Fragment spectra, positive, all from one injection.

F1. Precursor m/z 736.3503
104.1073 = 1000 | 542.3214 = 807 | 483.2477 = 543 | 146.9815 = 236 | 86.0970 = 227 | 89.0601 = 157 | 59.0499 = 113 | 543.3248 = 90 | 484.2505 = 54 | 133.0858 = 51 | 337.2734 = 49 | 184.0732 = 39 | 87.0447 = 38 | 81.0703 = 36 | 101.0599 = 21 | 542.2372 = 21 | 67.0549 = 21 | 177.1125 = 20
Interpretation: Fragments with one fitting formula: 133.0858 C6H13O3+, 104.1073 C5H14NO+, 89.0601 C4H9O2+, 86.0970 C5H12N+. RT 203 s.

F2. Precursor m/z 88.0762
88.0761 = 1000 = precursor | 70.0658 = 300 = C4H8N+ (loss of H2O) | 72.0450 = 138 = C3H6NO+ (loss of CH4) | 72.0813 = 32 | 72.9985 = 19 | 58.0658 = 17 = C3H8N+ (loss of CH2O) | 71.0499 = 9
Interpretation: Likely formula C4H9NO ([M+H]+, ion C4H10NO+). RT 203 s.

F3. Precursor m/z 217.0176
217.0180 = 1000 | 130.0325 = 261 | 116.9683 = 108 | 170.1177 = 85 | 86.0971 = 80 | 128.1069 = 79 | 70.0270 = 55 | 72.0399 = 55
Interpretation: Not annotated. RT 203 s.

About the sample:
Source: Homo sapiens
Acquired on: Q-Exactive MS
Study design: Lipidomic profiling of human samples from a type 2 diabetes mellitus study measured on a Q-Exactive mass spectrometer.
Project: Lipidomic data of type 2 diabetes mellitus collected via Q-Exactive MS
